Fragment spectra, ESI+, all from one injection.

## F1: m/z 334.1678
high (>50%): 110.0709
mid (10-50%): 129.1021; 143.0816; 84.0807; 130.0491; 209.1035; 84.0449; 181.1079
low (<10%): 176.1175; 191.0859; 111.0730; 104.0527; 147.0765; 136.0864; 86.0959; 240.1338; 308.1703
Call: Low-mass fragments fit 136.0864 C7H10N3+, 130.0491 C5H8NO3+, 110.0709 C5H8N3+, 86.0959 C5H12N+, 84.0807 C5H10N+, 84.0449 C4H6NO+. Often a marker: 110.0709 (histidine immonium), 84.0807 (lysine or pipecolate immonium); isomers are possible. RT 0.7 min.

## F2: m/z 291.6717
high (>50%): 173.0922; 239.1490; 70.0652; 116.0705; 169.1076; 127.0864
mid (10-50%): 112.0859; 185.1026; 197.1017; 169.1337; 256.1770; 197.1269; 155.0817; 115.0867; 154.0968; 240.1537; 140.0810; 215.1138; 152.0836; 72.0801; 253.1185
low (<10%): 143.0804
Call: Low-mass fragments fit 72.0801 C4H10N+, 70.0652 C4H8N+. Often a marker: 70.0652 (proline immonium); isomers are possible. RT 0.7 min.

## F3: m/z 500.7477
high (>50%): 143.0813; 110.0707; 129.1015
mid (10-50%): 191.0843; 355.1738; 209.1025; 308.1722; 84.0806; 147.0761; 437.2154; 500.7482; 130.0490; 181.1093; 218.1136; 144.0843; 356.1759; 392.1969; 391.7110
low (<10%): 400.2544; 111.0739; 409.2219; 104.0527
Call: Low-mass fragments fit 147.0761 C5H11N2O3+, 143.0813 C6H11N2O2+, 130.0490 C5H8NO3+, 110.0707 C5H8N3+, 84.0806 C5H10N+. Often a marker: 110.0707 (histidine immonium), 84.0806 (lysine or pipecolate immonium); isomers are possible. RT 0.7 min.

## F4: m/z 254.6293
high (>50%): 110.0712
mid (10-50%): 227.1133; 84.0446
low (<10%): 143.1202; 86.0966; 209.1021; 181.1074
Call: Not annotated. RT 0.7 min.

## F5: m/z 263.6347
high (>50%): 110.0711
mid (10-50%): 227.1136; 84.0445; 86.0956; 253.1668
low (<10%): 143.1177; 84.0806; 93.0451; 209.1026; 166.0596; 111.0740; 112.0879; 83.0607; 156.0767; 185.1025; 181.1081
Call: Unassigned. RT 0.8 min.

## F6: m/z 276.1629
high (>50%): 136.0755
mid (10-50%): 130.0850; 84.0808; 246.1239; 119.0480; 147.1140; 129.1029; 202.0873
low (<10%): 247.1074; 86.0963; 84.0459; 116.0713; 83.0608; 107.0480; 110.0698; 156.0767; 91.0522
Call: Low-mass fragments fit 86.0963 C5H12N+, 84.0808 C5H10N+. Often a marker: 84.0808 (lysine or pipecolate immonium); isomers are possible. RT 0.8 min.

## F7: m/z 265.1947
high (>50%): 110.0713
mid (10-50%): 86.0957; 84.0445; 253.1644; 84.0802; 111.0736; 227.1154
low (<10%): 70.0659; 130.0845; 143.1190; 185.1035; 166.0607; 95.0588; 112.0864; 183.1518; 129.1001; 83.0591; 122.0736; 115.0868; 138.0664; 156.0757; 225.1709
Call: Low-mass fragments fit 86.0957 C5H12N+. Often a marker: 86.0957 (leucine or isoleucine immonium); isomers are possible. RT 0.8 min.

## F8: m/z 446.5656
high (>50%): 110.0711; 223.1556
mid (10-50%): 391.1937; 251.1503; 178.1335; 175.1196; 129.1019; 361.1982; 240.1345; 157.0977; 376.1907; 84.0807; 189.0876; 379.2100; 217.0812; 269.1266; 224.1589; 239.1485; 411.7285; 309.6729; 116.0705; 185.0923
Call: Low-mass fragments fit 116.0705 C5H10NO2+, 110.0711 C5H8N3+, 84.0807 C5H10N+. Often a marker: 110.0711 (histidine immonium); isomers are possible. RT 0.8 min.

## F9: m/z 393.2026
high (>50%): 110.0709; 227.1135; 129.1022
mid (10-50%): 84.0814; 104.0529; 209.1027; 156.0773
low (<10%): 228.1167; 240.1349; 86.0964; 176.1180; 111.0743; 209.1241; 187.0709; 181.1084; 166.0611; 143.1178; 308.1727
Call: Low-mass fragments fit 110.0709 C5H8N3+, 86.0964 C5H12N+, 84.0814 C5H10N+. Often a marker: 110.0709 (histidine immonium), 84.0814 (lysine or pipecolate immonium); isomers are possible. RT 0.9 min.

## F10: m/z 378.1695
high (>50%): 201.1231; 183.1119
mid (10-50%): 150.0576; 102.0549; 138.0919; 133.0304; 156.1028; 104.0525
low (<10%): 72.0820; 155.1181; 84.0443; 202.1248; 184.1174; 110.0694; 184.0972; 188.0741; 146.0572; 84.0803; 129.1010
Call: Tentatively Glu-Val-Met, CSCCC(NC(=O)C(NC(=O)C(N)CCC(=O)O)C(C)C)C(=O)O or a related isomer (C15H27N3O6S, [M+H]+). RT 1.0 min.
Chance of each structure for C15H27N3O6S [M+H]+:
Glu-Val-Met, CSCCC(NC(=O)C(NC(=O)C(N)CCC(=O)O)C(C)C)C(=O)O 0.54
none of these 0.46
Fragment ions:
201.1231: C9H17N2O3+ (loss of C6H11NO3S)
188.0741: C8H14NO2S+ (loss of C7H14N2O4)
184.0972: C9H14NO3+ (loss of C6H14N2O3S)
183.1119: C9H15N2O2+ (loss of C6H13NO4S)
155.1181: C8H15N2O+
150.0576: C5H12NO2S+
138.0919: C8H12NO+
104.0525: C4H10NS+
102.0549: C4H8NO2+
84.0803: C5H10N+
84.0443: C4H6NO+

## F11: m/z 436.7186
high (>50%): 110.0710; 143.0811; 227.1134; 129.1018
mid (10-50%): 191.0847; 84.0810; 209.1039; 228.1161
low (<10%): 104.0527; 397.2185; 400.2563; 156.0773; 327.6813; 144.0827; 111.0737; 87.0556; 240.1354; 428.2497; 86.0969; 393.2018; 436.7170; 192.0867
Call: Low-mass fragments fit 143.0811 C6H11N2O2+, 110.0710 C5H8N3+, 87.0556 C3H7N2O+, 84.0810 C5H10N+. Often a marker: 110.0710 (histidine immonium), 84.0810 (lysine or pipecolate immonium); isomers are possible. RT 1.1 min.

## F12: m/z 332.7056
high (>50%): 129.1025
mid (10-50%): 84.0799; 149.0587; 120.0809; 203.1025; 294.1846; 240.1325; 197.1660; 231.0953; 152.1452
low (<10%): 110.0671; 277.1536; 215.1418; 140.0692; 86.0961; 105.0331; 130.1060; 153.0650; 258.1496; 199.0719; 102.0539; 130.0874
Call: Low-mass fragments fit 120.0809 C8H10N+, 86.0961 C5H12N+, 84.0799 C5H10N+. Often a marker: 120.0809 (phenylalanine immonium), 84.0799 (lysine or pipecolate immonium); isomers are possible. RT 1.2 min.

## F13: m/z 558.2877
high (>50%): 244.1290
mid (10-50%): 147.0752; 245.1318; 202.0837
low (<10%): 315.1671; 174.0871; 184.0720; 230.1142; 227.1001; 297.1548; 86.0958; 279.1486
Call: Best ion formula, uncertain: C23H40N7O9+. This spectrum alone may not be enough to confirm it. RT 1.2 min.
Fragment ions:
279.1486: C18H19N2O+
202.0837: C8H8N7+
184.0720: C7H10N3O3+
174.0871: C6H12N3O3+
86.0958: C5H12N+

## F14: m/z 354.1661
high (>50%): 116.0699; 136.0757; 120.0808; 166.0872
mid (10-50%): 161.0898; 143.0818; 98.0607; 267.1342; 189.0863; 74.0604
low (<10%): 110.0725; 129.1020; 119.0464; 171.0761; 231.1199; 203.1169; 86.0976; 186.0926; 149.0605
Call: Tentatively Ser-Thr-Phe, CC(O)C(NC(=O)C(N)CO)C(=O)NC(Cc1ccccc1)C(=O)O or a related isomer (C16H23N3O6, [M+H]+). Likely class: Polypeptides. RT 1.2 min.
Chance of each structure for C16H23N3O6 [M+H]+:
Ser-Thr-Phe, CC(O)C(NC(=O)C(N)CO)C(=O)NC(Cc1ccccc1)C(=O)O 0.69
none of these 0.31
Fragment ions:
267.1342: C13H19N2O4+ (loss of C3H5NO2)
203.1169: C12H15N2O+ (loss of C4H9NO5)
189.0863: C7H13N2O4+ (loss of C9H11NO2)
171.0761: C7H11N2O3+ (loss of C9H13NO3)
143.0818: C6H11N2O2+
136.0757: C8H10NO+
120.0808: C8H10N+
116.0699: C5H10NO2+
98.0607: C5H8NO+
74.0604: C3H8NO+

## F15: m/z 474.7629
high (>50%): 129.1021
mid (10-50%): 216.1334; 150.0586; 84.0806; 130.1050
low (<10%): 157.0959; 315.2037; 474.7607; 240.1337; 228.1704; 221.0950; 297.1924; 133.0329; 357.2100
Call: Low-mass fragments fit 84.0806 C5H10N+. RT 1.3 min.

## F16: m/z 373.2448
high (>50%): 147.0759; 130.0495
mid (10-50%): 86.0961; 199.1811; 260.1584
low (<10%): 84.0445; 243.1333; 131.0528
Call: Tentatively Ile-Ile-Gln, CCC(C)C(N)C(=O)NC(C(=O)NC(CCC(N)=O)C(=O)O)C(C)CC or a related isomer (C17H32N4O5, [M+H]+). Likely class: Polypeptides. RT 1.4 min.
Chance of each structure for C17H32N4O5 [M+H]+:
Leu-Leu-Gln, CC(C)CC(N)C(=O)NC(CC(C)C)C(=O)NC(CCC(N)=O)C(=O)O 0.12
Ile-Ile-Gln, CCC(C)C(N)C(=O)NC(C(=O)NC(CCC(N)=O)C(=O)O)C(C)CC 0.09
Leu-Ile-Gln, CCC(C)C(NC(=O)C(N)CC(C)C)C(=O)NC(CCC(N)=O)C(=O)O 0.08
Ile-Leu-Gln, CCC(C)C(N)C(=O)NC(CC(C)C)C(=O)NC(CCC(N)=O)C(=O)O 0.07
none of these 0.64
Fragment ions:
243.1333: C11H19N2O4+ (loss of C6H14N2O)
199.1811: C11H23N2O+ (loss of C6H10N2O4)
147.0759: C5H11N2O3+
130.0495: C5H8NO3+
86.0961: C5H12N+
84.0445: C4H6NO+

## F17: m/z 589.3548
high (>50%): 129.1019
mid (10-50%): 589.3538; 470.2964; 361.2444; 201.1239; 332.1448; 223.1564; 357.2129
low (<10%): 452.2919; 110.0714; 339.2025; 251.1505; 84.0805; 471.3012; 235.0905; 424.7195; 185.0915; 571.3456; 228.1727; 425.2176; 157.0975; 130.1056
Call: Low-mass fragments fit 84.0805 C5H10N+. RT 1.5 min.

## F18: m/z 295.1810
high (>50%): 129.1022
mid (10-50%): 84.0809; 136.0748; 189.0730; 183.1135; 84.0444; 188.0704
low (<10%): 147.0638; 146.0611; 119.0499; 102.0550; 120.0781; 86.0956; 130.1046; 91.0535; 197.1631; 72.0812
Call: Candidate ion formulas, none certain: C19H23N2O+ (49% of fragment height). Low-mass fragments fit 102.0550 C4H8NO2+, 91.0535 C7H7+, 86.0956 C5H12N+, 84.0809 C5H10N+, 84.0444 C4H6NO+. Often a marker: 84.0809 (lysine or pipecolate immonium); isomers are possible. RT 1.5 min.

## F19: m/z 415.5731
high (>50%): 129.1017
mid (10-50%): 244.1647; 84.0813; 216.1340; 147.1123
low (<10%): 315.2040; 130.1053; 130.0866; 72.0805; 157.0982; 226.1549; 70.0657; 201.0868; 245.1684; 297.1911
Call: Low-mass fragments fit 147.1123 C6H15N2O2+, 130.0866 C6H12NO2+, 84.0813 C5H10N+, 72.0805 C4H10N+. RT 1.5 min.

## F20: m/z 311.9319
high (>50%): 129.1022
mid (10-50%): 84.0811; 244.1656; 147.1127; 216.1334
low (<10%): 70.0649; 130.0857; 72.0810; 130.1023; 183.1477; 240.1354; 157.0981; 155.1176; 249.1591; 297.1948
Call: Low-mass fragments fit 84.0811 C5H10N+, 72.0810 C4H10N+, 70.0649 C4H8N+. Often a marker: 84.0811 (lysine or pipecolate immonium); isomers are possible. RT 1.5 min.

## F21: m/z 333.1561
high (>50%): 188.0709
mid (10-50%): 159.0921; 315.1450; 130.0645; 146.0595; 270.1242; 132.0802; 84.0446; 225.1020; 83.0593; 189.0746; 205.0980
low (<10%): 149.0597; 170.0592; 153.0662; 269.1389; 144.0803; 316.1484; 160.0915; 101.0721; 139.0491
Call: Tentatively Glutaminyl-tryptophan, NC(=O)CCC(N)C(=O)NC(Cc1c[nH]c2ccccc12)C(=O)O or a related isomer (C16H20N4O4, [M+H]+). RT 1.6 min.
Chance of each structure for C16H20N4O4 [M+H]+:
Glutaminyl-tryptophan, NC(=O)CCC(N)C(=O)NC(Cc1c[nH]c2ccccc12)C(=O)O 0.62
NC(=O)C(N)CCC(=O)NC(Cc1c[nH]c2ccccc12)C(=O)O 0.04
none of these 0.34
Fragment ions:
315.1450: C16H19N4O3+ (loss of H2O)
270.1242: C15H16N3O2+ (loss of CH5NO2)
269.1389: C15H17N4O+ (loss of CH2O2 + H2O)
225.1020: C14H13N2O+ (loss of C2H8N2O3)
188.0709: C11H10NO2+ (loss of C5H11N3O2)
170.0592: C11H8NO+ (loss of C5H13N3O3)
159.0921: C10H11N2+ (loss of C6H10N2O4)
153.0662: C7H9N2O2+ (loss of C9H12N2O2)
149.0597: C9H9O2+ (loss of C7H12N4O2)
146.0595: C9H8NO+ (loss of C7H13N3O3)
144.0803: C10H10N+ (loss of C6H11N3O4)
139.0491: C6H7N2O2+ (loss of C10H14N2O2)
132.0802: C9H10N+
130.0645: C9H8N+
84.0446: C4H6NO+
83.0593: C4H7N2+

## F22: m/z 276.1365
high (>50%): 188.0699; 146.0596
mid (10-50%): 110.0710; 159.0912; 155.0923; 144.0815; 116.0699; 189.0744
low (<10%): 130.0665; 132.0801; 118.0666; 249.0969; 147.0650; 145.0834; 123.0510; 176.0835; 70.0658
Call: Low-mass fragments fit 132.0801 C9H10N+, 116.0699 C5H10NO2+, 110.0710 C5H8N3+. Often a marker: 110.0710 (histidine immonium); isomers are possible. RT 1.7 min.

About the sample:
Source given for the study: food fermentation metagenome
MS platform: maXis
Preparation in this study: Standard ethanol extraction; C18 reversed-phase UHPLC on a Bruker maXis Impact, positive polarity LC-MS/MS.
Method: C18 RP-UHPLC, positive, maXis Impact
Extract: ethanol
Food category: Cheese_cow_soft_bloomy
Material: bloomy cheese
Data set: GFOP - Food - Plate7 cheese
Accession: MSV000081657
